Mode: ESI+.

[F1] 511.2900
95.0856:100[C7H11+] 109.1013:74[C8H13+] 107.0856:53[C8H11+] 121.1013:48[C9H13+] 163.1485:40[C12H19+] 81.0702:39[C6H9+] 135.1167:38[C10H15+] 149.1328:37[C11H17+] 453.3401:35 173.1332:35[C13H17+] 175.1488:33[C13H19+] 159.1170:33[C12H15+] 161.1330:33[C12H17+] 119.0857:31[C9H11+] 111.0806:30[C7H11O+] 147.1169:29[C11H15+] 203.1803:28[C15H23+] 177.1637:28[C13H21+] 165.0914:26[C10H13O2+] 133.1013:25[C10H13+] 187.1489:24[C14H19+] 93.0701:23[C7H9+] 123.1170:23[C9H15+] 427.2462:22[C26H35O5+ (CH8O4 lost)] 371.1826:17 185.1329:17[C14H17+] 137.1328:17[C10H17+] 105.0701:16[C8H9+]
Call: Best ion formula, uncertain: C27H43O9+. Estimated probability 0.57. Retention 4.6 min.
Chance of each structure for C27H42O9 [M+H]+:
- CC12CCC(O)CC1CCC1C2CCC2(C)C(C(=O)COC3OC(C(=O)O)C(O)C(O)C3O)CCC12 (10%)
- CC12CCC(OC3OC(C(=O)O)C(O)C(O)C3O)CC1CCC1C2CCC2(C)C(C(=O)CO)CCC12 (7%)
- not listed (83%)

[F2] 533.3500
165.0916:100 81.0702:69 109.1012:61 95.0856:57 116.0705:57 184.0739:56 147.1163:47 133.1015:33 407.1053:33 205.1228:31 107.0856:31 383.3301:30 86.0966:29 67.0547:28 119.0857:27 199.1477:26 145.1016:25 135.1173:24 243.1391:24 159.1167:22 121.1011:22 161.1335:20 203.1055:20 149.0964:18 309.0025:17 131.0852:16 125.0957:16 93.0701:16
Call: Small ions: 159.1167 C12H15+, 149.0964 C10H13O+, 147.1163 C11H15+, 145.1016 C11H13+, 135.1173 C10H15+, 133.1015 C10H13+, 131.0852 C10H11+, 121.1011 C9H13+, 119.0857 C9H11+, 116.0705 C5H10NO2+, 109.1012 C8H13+, 107.0856 C8H11+, 95.0856 C7H11+, 93.0701 C7H9+, 86.0966 C5H12N+, 81.0702 C6H9+, 67.0547 C5H7+. Formula: undetermined. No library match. Retention 4.6 min.

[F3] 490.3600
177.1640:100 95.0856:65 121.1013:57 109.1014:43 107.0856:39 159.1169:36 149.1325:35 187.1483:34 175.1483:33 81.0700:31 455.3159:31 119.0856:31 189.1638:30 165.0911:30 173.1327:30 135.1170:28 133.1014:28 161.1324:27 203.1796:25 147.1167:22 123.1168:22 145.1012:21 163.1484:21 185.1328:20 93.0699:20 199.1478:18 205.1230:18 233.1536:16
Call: Small ions: 173.1327 C13H17+, 163.1484 C12H19+, 161.1324 C12H17+, 159.1169 C12H15+, 149.1325 C11H17+, 147.1167 C11H15+, 145.1012 C11H13+, 135.1170 C10H15+, 133.1014 C10H13+, 123.1168 C9H15+, 121.1013 C9H13+, 119.0856 C9H11+, 109.1014 C8H13+, 107.0856 C8H11+, 95.0856 C7H11+, 93.0699 C7H9+, 81.0700 C6H9+. Formula: undetermined. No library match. Retention 4.6 min.

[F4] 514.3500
514.3554:100[C31H48NO5+ precursor] 450.2746:20[C29H38O4+•] 298.1111:13 81.0701:11[C6H9+] 467.2673:5 95.0858:5[C7H11+] 145.1017:5[C11H13+] 135.1172:5[C10H15+] 85.0284:4[C4H5O2+] 126.0217:4 449.2574:4 147.1169:4[C11H15+] 109.1018:4[C8H13+] 451.2749:4 99.0806:4[C6H11O+] 105.0701:3[C8H9+] 335.2094:3[C19H29NO4+•] 59.0497:3[C3H7O+] 161.1323:3[C12H17+] 187.1488:3[C14H19+] 109.0647:3[C7H9O+] 149.0966:3[C10H13O+] 133.1011:3[C10H13+] 159.1175:3[C12H15+] 119.0856:3[C9H11+] 107.0859:3[C8H11+] 70.0657:3[C4H8N+] 93.0704:3[C7H9+]
Call: Best ion formula, uncertain: C31H48NO5+. This scan alone may not settle the call. Estimated probability 0.77. Retention 4.5 min.

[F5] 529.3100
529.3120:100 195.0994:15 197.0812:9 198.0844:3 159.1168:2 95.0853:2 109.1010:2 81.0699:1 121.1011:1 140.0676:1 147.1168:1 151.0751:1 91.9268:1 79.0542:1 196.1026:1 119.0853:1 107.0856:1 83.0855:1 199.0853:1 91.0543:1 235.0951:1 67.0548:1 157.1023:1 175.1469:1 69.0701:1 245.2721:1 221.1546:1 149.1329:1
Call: Small ions: 159.1168 C12H15+, 147.1168 C11H15+, 121.1011 C9H13+, 119.0853 C9H11+, 109.1010 C8H13+, 107.0856 C8H11+, 95.0853 C7H11+, 91.0543 C7H7+, 83.0855 C6H11+, 81.0699 C6H9+, 79.0542 C6H7+, 67.0548 C5H7+. Formula: undetermined. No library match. Retention 4.6 min.

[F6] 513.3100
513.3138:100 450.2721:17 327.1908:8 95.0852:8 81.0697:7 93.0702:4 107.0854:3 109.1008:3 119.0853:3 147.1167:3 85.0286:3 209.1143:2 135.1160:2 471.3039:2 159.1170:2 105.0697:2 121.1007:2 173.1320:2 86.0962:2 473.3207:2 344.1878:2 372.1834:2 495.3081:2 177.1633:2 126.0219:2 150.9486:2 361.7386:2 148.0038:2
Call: Small ions: 173.1320 C13H17+, 159.1170 C12H15+, 147.1167 C11H15+, 121.1007 C9H13+, 119.0853 C9H11+, 109.1008 C8H13+, 107.0854 C8H11+, 105.0697 C8H9+, 95.0852 C7H11+, 93.0702 C7H9+, 86.0962 C5H12N+, 85.0286 C4H5O2+, 81.0697 C6H9+. Formula: undetermined. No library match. Retention 4.6 min.

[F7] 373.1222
228.0481:100[C13H10NOS+] 274.0533:21[C14H12NO3S+ (C5H9NO lost)] 355.2641:16 229.0509:13 373.1212:11[C19H21N2O4S+ precursor] 98.9844:11 327.1173:7[C18H19N2O2S+ (CH2O2 lost)] 256.0426:7[C14H10NO2S+] 337.2507:6 95.0856:5[C7H11+] 81.0700:5[C6H9+] 72.0812:5[C4H10N+] 159.1172:4 356.2669:4 275.0569:4
Call: Ion C19H21N2O4S+, likely [M+H]+ of C19H20N2O4S; structure open. Estimated probability 0.75. Retention 4.6 min.
Chance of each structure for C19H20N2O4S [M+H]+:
- CC(C(=O)NC(C(=O)O)C(C)C)c1ccc2oc(-c3cccs3)nc2c1 (in silico) (19%)
- not listed (81%)

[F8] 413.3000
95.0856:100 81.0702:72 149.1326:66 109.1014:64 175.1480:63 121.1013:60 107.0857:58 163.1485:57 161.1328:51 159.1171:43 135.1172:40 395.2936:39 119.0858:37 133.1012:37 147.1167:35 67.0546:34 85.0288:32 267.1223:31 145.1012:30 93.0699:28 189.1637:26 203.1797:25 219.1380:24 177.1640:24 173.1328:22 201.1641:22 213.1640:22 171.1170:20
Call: Formula candidates: C22H41N2O5+ (91% of fragment height). Under C22H41N2O5+: assigned ions: 219.1380 C14H19O2+, 213.1640 C16H21+, 203.1797 C15H23+, 201.1641 C15H21+, 189.1637 C14H21+, 177.1640 C13H21+, 175.1480 C13H19+, 173.1328 C13H17+, 171.1170 C13H15+, 163.1485 C12H19+, 161.1328 C12H17+, 159.1171 C12H15+, 149.1326 C11H17+, 147.1167 C11H15+, 145.1012 C11H13+, 135.1172 C10H15+, 133.1012 C10H13+, 121.1013 C9H13+, 119.0858 C9H11+, 109.1014 C8H13+, 107.0857 C8H11+, 95.0856 C7H11+, 93.0699 C7H9+, 85.0288 C4H5O2+, 81.0702 C6H9+, 67.0546 C5H7+. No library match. Retention 4.6 min.

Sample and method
Sample origin: Mus musculus
Instrument: Q Exactive
Preparation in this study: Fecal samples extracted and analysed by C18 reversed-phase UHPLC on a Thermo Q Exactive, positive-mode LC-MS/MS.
Material: feces
Method: C18 RP UHPLC, Q Exactive, positive mode
Time: day 2 of sleep disruption
Medium: regular chow diet
Latitude and longitude as deposited: 42.06 N, 87.67 W
Strain: C57BL/6N
Treatment: sleep disruption
Data set: ONR MouseStudy
